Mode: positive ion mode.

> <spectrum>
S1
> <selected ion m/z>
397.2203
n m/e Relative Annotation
1 83.0601 16 C4H7N2+
2 86.0952 6
3 93.0453 8 C5H5N2+
4 95.0602 4 C5H7N2+
5 110.0714 100 C5H8N3+
6 111.0756 4
7 147.0764 8 C5H11N2O3+
8 178.1339 16 C10H16N3+
9 223.1553 45
10 224.1607 8
11 251.1504 19 C12H19N4O2+
12 267.0601 10 C9H9N5O5+•
13 397.2178 5 C17H29N6O5+ (precursor)
END
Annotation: Tentatively CCC(C)C(NC(=O)C(N)Cc1cnc[nH]1)C(=O)NC(CCC(N)=O)C(=O)O or a related isomer (C17H28N6O5, [M+H]+). Class: Polypeptides. Estimated probability 0.52. RT 106 s.
Ranked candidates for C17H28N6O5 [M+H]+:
- CCC(C)C(NC(=O)C(N)Cc1cnc[nH]1)C(=O)NC(CCC(N)=O)C(=O)O (0.18)
- CC(C)CC(NC(=O)C(N)Cc1cnc[nH]1)C(=O)NC(CCC(N)=O)C(=O)O (0.10)
- not listed (0.72)

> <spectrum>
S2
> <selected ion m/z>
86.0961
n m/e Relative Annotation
1 56.0495 27 C3H6N+
2 57.0565 35
3 58.0601 2
4 58.0668 4
5 68.0576 3
6 69.0691 23 C5H9+
7 84.0441 3
8 86.0968 100 C5H12N+ (precursor)
END
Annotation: Likely formula C5H11N ([M+H]+, ion C5H12N+). A better scan would help confirm this. Estimated probability 0.85. RT 103 s.
Ranked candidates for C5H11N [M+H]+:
- pentan-2-imine, CCCC(C)=N (0.09)
- 2-methylbutan-1-imine, CCC(C)C=N (0.06)
- not listed (0.85)

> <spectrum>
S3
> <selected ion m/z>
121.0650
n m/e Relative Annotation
1 51.0253 8
2 63.0239 7 C5H3+
3 65.0388 16 C5H5+
4 66.0426 6
5 77.0378 100 C6H5+
6 78.9840 11
7 79.0545 6 C6H7+
8 82.0634 5
9 84.0439 7
10 87.0221 8
11 91.0548 43 C7H7+
12 92.0567 6
13 93.0706 23 C7H9+
14 95.0470 14
15 102.0932 8
16 103.0543 74 C8H7+
17 104.0570 13
18 105.0447 40
19 105.0706 12
20 121.0646 68 C8H9O+ (precursor)
END
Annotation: The ion is C8H9O+. A better scan would help confirm this. Estimated probability 0.98. RT 106 s.

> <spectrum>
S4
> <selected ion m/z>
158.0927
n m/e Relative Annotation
1 60.9870 7
2 68.0485 7
3 70.0648 63 C4H8N+
4 71.0674 6
5 72.9858 5
6 79.0198 4
7 97.0640 5
8 99.0166 5
9 99.0446 5 C5H7O2+
10 106.9920 4
11 112.0872 100 C5H10N3+
12 113.0717 10 C5H9N2O+
13 116.9768 10
14 121.9713 5
15 130.0641 13
16 130.0879 4
17 141.0708 6
18 158.0927 49 C6H12N3O2+ (precursor)
END
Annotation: Likely formula C6H11N3O2 ([M+H]+, ion C6H12N3O2+). Class: Carboxylic acids and derivatives. A better scan would help confirm this. Estimated probability 0.81. RT 108 s.
Ranked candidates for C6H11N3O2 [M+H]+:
- 2-amino-5-(cyanoamino)pentanoic acid, N#CNCCCC(N)C(=O)O (0.17)
- NC1=NCCCC(C(=O)O)N1 (0.04)
- not listed (0.79)

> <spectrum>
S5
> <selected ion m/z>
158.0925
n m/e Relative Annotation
1 55.0174 6 C3H3O+
2 63.0009 5
3 70.0644 100 C4H8N+
4 71.0681 4
5 72.0805 5 C4H10N+
6 72.9865 17
7 77.0374 5
8 82.0659 4 C5H8N+
9 84.0800 9 C5H10N+
10 85.0757 5 C4H9N2+
11 95.0603 4 C5H7N2+
12 99.0444 6 C5H7O2+
13 100.9927 5
14 112.0876 67 C5H10N3+
15 113.0713 10 C5H9N2O+
16 113.0986 5
17 116.9769 8
18 117.9804 4
19 128.0879 6
20 130.0645 29
21 158.0930 37 C6H12N3O2+ (precursor)
END
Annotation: Likely formula C6H11N3O2 ([M+H]+, ion C6H12N3O2+). A better scan would help confirm this. Estimated probability 0.74. RT 107 s.

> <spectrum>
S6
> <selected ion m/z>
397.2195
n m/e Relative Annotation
1 56.0481 4
2 83.0603 13 C4H7N2+
3 86.0955 6
4 93.0459 4
5 95.0603 5 C5H7N2+
6 110.0720 100 C5H8N3+
7 130.0496 5 C5H8NO3+
8 138.0670 6 C6H8N3O+
9 147.0762 8 C5H11N2O3+
10 178.1339 16 C10H16N3+
11 223.1561 43 C11H19N4O+
12 224.1592 6
13 251.1521 17 C14H21NO3+•
14 267.0601 5
15 397.2181 8 C17H29N6O5+ (precursor)
END
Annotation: Tentatively CCC(C)C(NC(=O)C(N)Cc1cnc[nH]1)C(=O)NC(CCC(N)=O)C(=O)O or a related isomer (C17H28N6O5, [M+H]+). Class: Polypeptides. Estimated probability 0.52. RT 105 s.
Ranked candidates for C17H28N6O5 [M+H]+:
- CCC(C)C(NC(=O)C(N)Cc1cnc[nH]1)C(=O)NC(CCC(N)=O)C(=O)O (0.18)
- CC(C)CC(NC(=O)C(N)Cc1cnc[nH]1)C(=O)NC(CCC(N)=O)C(=O)O (0.10)
- not listed (0.72)

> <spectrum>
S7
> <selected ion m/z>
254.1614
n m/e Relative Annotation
1 57.0707 5 C4H9+
2 70.0648 44 C4H8N+
3 84.0803 4 C5H10N+
4 92.0269 4
5 97.0777 6
6 98.0611 31 C5H8NO+
7 99.0665 6
8 110.0725 11
9 122.0956 12
10 125.0714 27 C6H9N2O+
11 152.0559 5
12 153.0682 4
13 154.0704 7
14 167.1188 31 C9H15N2O+
15 194.0660 5
16 194.1292 52 C10H16N3O+
17 195.1133 100 C10H15N2O2+
18 196.1183 14
19 212.1431 4
20 220.1087 12
21 237.1370 4
22 254.1617 48 C11H20N5O2+ (precursor)
END
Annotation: Tentatively Verpacamide A, NC(N)=NCCCC1NC(=O)C2CCCN2C1=O or a related isomer (C11H19N5O2, [M+H]+). Class: Carboxylic acids and derivatives. Estimated probability 0.51. RT 102 s.
Ranked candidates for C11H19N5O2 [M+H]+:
- Verpacamide A, NC(N)=NCCCC1NC(=O)C2CCCN2C1=O (0.38)
- not listed (0.62)

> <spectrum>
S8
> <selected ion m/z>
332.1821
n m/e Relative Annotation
1 70.0648 10 C4H8N+
2 84.0440 6 C4H6NO+
3 86.0963 100 C5H12N+
4 87.0997 5
5 90.0547 5 C3H8NO2+
6 132.1021 96 C6H14NO2+
7 133.1054 10
8 201.0881 6 C8H13N2O4+
END
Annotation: Tentatively Ala-Glu-Ile, CCC(C)C(NC(=O)C(CCC(=O)O)NC(=O)C(C)N)C(=O)O or a related isomer (C14H25N3O6, [M+H]+). Estimated probability 0.51. RT 101 s.
Ranked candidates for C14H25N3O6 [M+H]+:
- Glu-Ala-Ile, CCC(C)C(NC(=O)C(C)NC(=O)C(N)CCC(=O)O)C(=O)O (0.06)
- Ala-Glu-Ile, CCC(C)C(NC(=O)C(CCC(=O)O)NC(=O)C(C)N)C(=O)O (0.05)
- not listed (0.89)

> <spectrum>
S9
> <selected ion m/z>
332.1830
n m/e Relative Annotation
1 70.0649 12 C4H8N+
2 84.0445 7 C4H6NO+
3 86.0961 94 C5H12N+
4 87.0999 5
5 90.0550 5 C3H8NO2+
6 132.1023 100 C6H14NO2+
7 133.1069 5
8 201.0886 5
END
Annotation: Tentatively Ala-Glu-Ile, CCC(C)C(NC(=O)C(CCC(=O)O)NC(=O)C(C)N)C(=O)O or a related isomer (C14H25N3O6, [M+H]+). Estimated probability 0.50. RT 100 s.
Ranked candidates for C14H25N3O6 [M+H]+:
- Glu-Ala-Ile, CCC(C)C(NC(=O)C(C)NC(=O)C(N)CCC(=O)O)C(=O)O (0.06)
- Ala-Glu-Ile, CCC(C)C(NC(=O)C(CCC(=O)O)NC(=O)C(C)N)C(=O)O (0.05)
- not listed (0.89)

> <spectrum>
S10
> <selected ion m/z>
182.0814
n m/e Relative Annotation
1 51.0242 7
2 56.0506 27
3 65.0398 21
4 77.0383 7 C6H5+ phenyl
5 81.0437 12
6 84.0441 23 C4H6NO+
7 84.9601 5
8 85.0471 7
9 91.0538 100 C7H7+ benzyl/tropylium
10 92.0616 9
11 95.0490 11 C6H7O+ (piece *c1ccc(O)cc1)
12 105.0343 7 C7H5O+
13 105.0447 19
14 107.0491 9 C7H7O+ hydroxybenzyl
15 109.0630 13
16 115.0266 5
17 119.0125 9
18 119.0494 60 C8H7O+
19 122.0580 6
20 123.0444 81 C7H7O2+
21 124.0463 6
22 136.0767 82 C8H10NO+ tyrosine immonium
23 137.0815 12
24 145.0751 11
25 147.0434 19 C9H7O2+
26 152.0701 6 C8H10NO2+
27 152.0988 7
28 165.0551 11 C9H9O3+
END
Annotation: [M+H]+ of C9H11NO3, probably Tyrosine, NC(Cc1ccc(O)cc1)C(=O)O. Class: Carboxylic acids and derivatives. Estimated probability 0.74. RT 103 s.
Ranked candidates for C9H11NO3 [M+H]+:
- Tyrosine, NC(Cc1ccc(O)cc1)C(=O)O (0.74)
- not listed (0.26)

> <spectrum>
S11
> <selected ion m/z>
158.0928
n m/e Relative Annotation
1 56.0136 7 C2H2NO+
2 57.0695 8 C4H9+
3 63.9970 6
4 70.0647 100 C4H8N+
5 72.9845 5
6 78.0332 6 C5H4N+
7 78.9971 6
8 79.0195 7
9 84.0801 25 C5H10N+
10 85.0760 4 C4H9N2+
11 86.0952 23
12 91.0539 9
13 98.0707 5 C4H8N3+
14 99.0210 6
15 102.0142 5
16 106.9935 5
17 112.0869 86 C5H10N3+
18 113.0705 10 C5H9N2O+
19 114.0548 9 C5H8NO2+
20 116.9757 10
21 117.9448 7
22 129.1025 4
23 130.0629 11
24 140.0357 6
25 141.0681 11
26 142.0681 6
27 158.0931 45 C6H12N3O2+ (precursor)
END
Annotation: Likely formula C6H11N3O2 ([M+H]+, ion C6H12N3O2+). Estimated probability 0.81. RT 105 s.

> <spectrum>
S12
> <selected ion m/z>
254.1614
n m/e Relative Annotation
1 55.0538 4 C4H7+
2 70.0650 55 C4H8N+
3 71.0667 4
4 78.0339 7 C5H4N+
5 80.0533 5
6 82.0667 8
7 83.0606 5 C4H7N2+
8 97.0751 4
9 98.0607 22 C5H8NO+
10 105.0464 4
11 110.0729 15
12 122.0579 6
13 125.0707 17 C6H9N2O+
14 126.0776 4
15 166.1348 4 C9H16N3+
16 167.1176 22 C9H15N2O+
17 192.0533 5
18 194.1300 43 C10H16N3O+
19 195.1138 100 C10H15N2O2+
20 196.1147 12
21 206.0658 8
22 220.1104 6
23 221.1115 4
24 236.0763 11
25 254.1620 43 C11H20N5O2+ (precursor)
END
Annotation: Tentatively Verpacamide A, NC(N)=NCCCC1NC(=O)C2CCCN2C1=O or a related isomer (C11H19N5O2, [M+H]+). Class: Carboxylic acids and derivatives. Estimated probability 0.50. RT 101 s.
Ranked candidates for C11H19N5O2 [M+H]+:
- Verpacamide A, NC(N)=NCCCC1NC(=O)C2CCCN2C1=O (0.37)
- not listed (0.63)

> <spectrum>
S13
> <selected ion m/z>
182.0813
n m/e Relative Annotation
1 56.0498 5 C3H6N+
2 65.0375 13
3 67.0559 4
4 77.0388 14 C6H5+ phenyl
5 80.0485 4
6 84.0449 6 C4H6NO+
7 84.0807 7 C5H10N+
8 87.0426 6
9 91.0551 44 C7H7+ benzyl/tropylium
10 92.0622 6
11 96.0448 6 C5H6NO+
12 104.0359 4
13 105.0463 15
14 107.0516 7
15 107.0723 4
16 109.0672 5
17 119.0496 39 C8H7O+
18 120.0534 7
19 123.0440 39 C7H7O2+
20 124.0462 10
21 130.0917 6
22 136.0755 100 C8H10NO+ tyrosine immonium
23 137.0781 12
24 147.0423 10
25 165.0551 8 C9H9O3+
26 165.1062 4
27 166.0564 8
END
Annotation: [M+H]+ of C9H11NO3, probably Tyrosine, NC(Cc1ccc(O)cc1)C(=O)O. Class: Carboxylic acids and derivatives. Estimated probability 0.75. RT 105 s.
Ranked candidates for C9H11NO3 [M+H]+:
- Tyrosine, NC(Cc1ccc(O)cc1)C(=O)O (0.75)
- not listed (0.25)

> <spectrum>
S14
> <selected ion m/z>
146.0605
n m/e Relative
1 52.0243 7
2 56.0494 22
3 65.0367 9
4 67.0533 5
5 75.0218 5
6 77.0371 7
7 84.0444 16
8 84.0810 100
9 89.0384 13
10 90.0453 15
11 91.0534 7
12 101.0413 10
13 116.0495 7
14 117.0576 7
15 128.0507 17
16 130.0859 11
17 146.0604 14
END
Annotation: Ion formula probably C9H8NO+. May be an in-source fragment. Much of the strong signal is not assigned to this ion. RT 100 s.

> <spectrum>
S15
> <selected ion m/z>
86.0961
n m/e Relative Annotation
1 53.0011 9
2 53.9980 7
3 54.0104 5
4 56.0489 38 C3H6N+
5 57.0577 22
6 58.0601 5
7 58.0681 3
8 67.0546 6
9 69.0694 57 C5H9+
10 70.0653 7 C4H8N+
11 71.0730 9
12 72.0022 6
13 86.0960 100 C5H12N+ (precursor)
END
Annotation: Likely formula C5H11N ([M+H]+, ion C5H12N+). Estimated probability 0.71. RT 104 s.
Ranked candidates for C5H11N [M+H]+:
- pentan-3-imine, CCC(=N)CC (0.08)
- 2-ethyl-3-methylaziridine, CCC1NC1C (0.03)
- pentan-2-imine, CCCC(C)=N (0.03)
- not listed (0.86)

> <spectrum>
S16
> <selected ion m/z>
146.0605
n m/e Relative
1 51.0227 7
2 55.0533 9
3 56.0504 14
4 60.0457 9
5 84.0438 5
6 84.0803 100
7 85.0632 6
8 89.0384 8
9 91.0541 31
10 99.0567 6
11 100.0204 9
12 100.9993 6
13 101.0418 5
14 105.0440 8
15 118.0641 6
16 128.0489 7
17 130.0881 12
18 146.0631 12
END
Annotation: The ion is C9H8NO+. A better scan would help confirm this. Much of the strong signal is not assigned to this ion. RT 102 s.

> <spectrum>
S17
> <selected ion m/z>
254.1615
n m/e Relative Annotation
1 70.0647 74 C4H8N+
2 71.0123 5 C3H3O2+
3 71.0482 5
4 81.0454 6 C4H5N2+
5 82.0650 8 C5H8N+
6 91.0582 5
7 97.0797 6
8 98.0599 35 C5H8NO+
9 106.0467 5
10 110.0715 28 C5H8N3+
11 111.0726 6
12 122.0951 12
13 125.0712 43 C6H9N2O+
14 166.1335 15 C9H16N3+
15 167.1182 32 C9H15N2O+
16 179.0437 5
17 181.0565 5
18 194.1293 81 C10H16N3O+
19 195.1137 100 C10H15N2O2+
20 195.1368 12 C10H17N3O+•
21 196.1163 10
22 199.1152 5
23 206.0688 14
24 212.1402 8 C10H18N3O2+
25 218.0698 7
26 220.1071 13
27 237.1355 5 C11H17N4O2+
28 254.1616 47 C11H20N5O2+ (precursor)
END
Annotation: Tentatively Verpacamide A, NC(N)=NCCCC1NC(=O)C2CCCN2C1=O or a related isomer (C11H19N5O2, [M+H]+). Class: Carboxylic acids and derivatives. Estimated probability 0.51. RT 102 s.
Ranked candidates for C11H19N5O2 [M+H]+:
- Verpacamide A, NC(N)=NCCCC1NC(=O)C2CCCN2C1=O (0.38)
- not listed (0.62)

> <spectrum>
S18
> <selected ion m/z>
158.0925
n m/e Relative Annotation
1 51.0237 4 C4H3+
2 55.0289 5 C2H3N2+
3 60.0552 5
4 63.9974 4
5 70.0652 47 C4H8N+
6 71.0702 6
7 77.0385 7
8 84.0811 6 C5H10N+
9 90.9477 7
10 99.0659 4
11 106.9909 11
12 112.0870 100 C5H10N3+
13 115.0863 11 C5H11N2O+
14 116.9769 10
15 130.0659 12
16 141.0670 14 C6H9N2O2+
17 158.0925 33 C6H12N3O2+ (precursor)
END
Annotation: Likely formula C6H11N3O2 ([M+H]+, ion C6H12N3O2+). Class: Carboxylic acids and derivatives. Estimated probability 0.83. RT 107 s.
Ranked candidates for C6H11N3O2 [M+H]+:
- 2-amino-5-(cyanoamino)pentanoic acid, N#CNCCCC(N)C(=O)O (0.19)
- NC1=NCCCC(C(=O)O)N1 (0.04)
- not listed (0.77)

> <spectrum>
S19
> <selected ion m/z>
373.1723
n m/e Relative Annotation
1 56.0494 6 C3H6N+
2 70.0650 100 C4H8N+
3 72.0808 4 C4H10N+
4 83.0610 37 C4H7N2+
5 84.0442 62 C4H6NO+
6 84.0807 10 C5H10N+
7 86.0959 6 C5H12N+
8 101.0714 8 C4H9N2O+
9 102.0550 7 C4H8NO2+
10 129.0652 5 C5H9N2O2+
11 130.0509 5 C5H8NO3+
12 134.0455 12 C4H8NO4+
13 148.0599 10 C5H10NO4+
14 180.1130 12 C9H14N3O+
15 181.0973 52 C9H13N2O2+
16 182.0995 4
17 208.1078 12 C10H14N3O2+
18 209.0938 20
19 227.0676 5 C9H11N2O5+
20 245.0765 13 C9H13N2O6+
21 245.1125 18
22 355.1609 14 C15H23N4O6+
END
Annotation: Tentatively Gln-Pro-Glu, NC(=O)CCC(N)C(=O)N1CCCC1C(=O)NC(CCC(=O)O)C(=O)O or a related isomer (C15H24N4O7, [M+H]+). Estimated probability 0.51. RT 108 s.
Ranked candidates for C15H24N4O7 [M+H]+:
- Gln-Pro-Glu, NC(=O)CCC(N)C(=O)N1CCCC1C(=O)NC(CCC(=O)O)C(=O)O (0.37)
- not listed (0.63)

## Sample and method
Sample origin: Pseudomonas aeruginosa
Acquired on: timsTOF Pro
This injection: extract: methanol; strain: isolate CH4591; medium: LB medium; time: grown to OD600 about 2; material: bacterial cell pellet; method: reversed-phase C18 LC-MS, ESI positive, timsTOF Pro
Project: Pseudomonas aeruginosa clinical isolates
Keywords: Pseudomonas aeruginosa
